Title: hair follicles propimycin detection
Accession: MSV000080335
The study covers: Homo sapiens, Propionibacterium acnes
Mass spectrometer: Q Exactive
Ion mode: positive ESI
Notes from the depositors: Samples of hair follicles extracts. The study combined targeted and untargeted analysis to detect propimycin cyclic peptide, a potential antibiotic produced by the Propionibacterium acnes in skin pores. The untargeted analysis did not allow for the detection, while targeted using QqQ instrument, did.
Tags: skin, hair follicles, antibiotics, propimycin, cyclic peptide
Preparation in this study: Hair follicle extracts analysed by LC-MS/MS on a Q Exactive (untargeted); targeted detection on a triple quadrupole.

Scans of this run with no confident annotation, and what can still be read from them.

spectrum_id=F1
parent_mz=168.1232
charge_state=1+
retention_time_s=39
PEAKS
[84.960,2]
[89.060,100] [C4H9O2+ (*CCOCCO)]
[90.063,5]
[107.070,7] [C4H11O3+ (*OCCOCCO)]
[133.086,12] [C6H13O3+ (loss of H2O + NH3)]
[151.097,53] [C6H15O4+ (loss of NH3)]
[152.100,5]
//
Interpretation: Likely Triethylene glycol, OCCOCCOCCO (C6H14O4, [M+NH4]+). Confidence 0.79.
Ranked candidates for C6H14O4 [M+NH4]+: Triethylene glycol, OCCOCCOCCO, p=79% | not listed, p=21%

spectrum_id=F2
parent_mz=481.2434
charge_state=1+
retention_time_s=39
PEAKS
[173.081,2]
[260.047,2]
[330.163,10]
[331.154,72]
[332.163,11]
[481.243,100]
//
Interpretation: Ranked ion formulas (unconfirmed): C25H37O9+ (score 0.80, explains 100%). If right, neutral C25H36O9, [M+H]+.

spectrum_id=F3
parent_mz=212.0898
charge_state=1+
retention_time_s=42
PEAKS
[79.055,10] [C6H7+ (loss of C2H8NNaO4)]
[81.070,31] [C6H9+ (loss of C2H6NNaO4)]
[83.050,9] [C5H7O+ (loss of C3H8NNaO3)]
[83.086,20] [C6H11+ (loss of C2H4NNaO4)]
[85.102,8] [C6H13+ (loss of C2H2NNaO4)]
[86.097,17] [C5H12N+ (loss of C3H3NaO4)]
[88.076,31] [C4H10NO+ (loss of C4H5NaO3)]
[89.060,100] [C4H9O2+ (loss of C4H6NNaO2)]
[93.071,16] [C7H9+ (loss of CH6NNaO4)]
[95.086,49] [C7H11+ (loss of CH4NNaO4)]
[97.065,13] [C6H9O+ (loss of C2H6NNaO3)]
[97.102,22]
[99.081,9] [C6H11O+ (loss of C2H4NNaO3)]
[107.072,10]
[107.086,18] [C8H11+ (loss of H4NNaO4)]
[109.101,21] [C8H13+ (loss of H2NNaO4)]
[121.101,26]
[123.118,10]
[133.086,48] [C6H13O3+ (loss of C2H2NNaO)]
[135.117,20]
[152.071,20] [C8H10NO2+ (loss of H5NaO2)]
[166.084,58] [C7H13NNaO2+ (loss of CH2O2)]
[177.164,13]
[189.009,12]
[189.037,10]
[195.123,72]
[195.177,11]
[212.090,59] [precursor]
//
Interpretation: Ion C8H15NNaO4+, likely [M+Na]+ of C8H15NO4; structure open. This ion alone may not settle the call. Confidence 0.74.
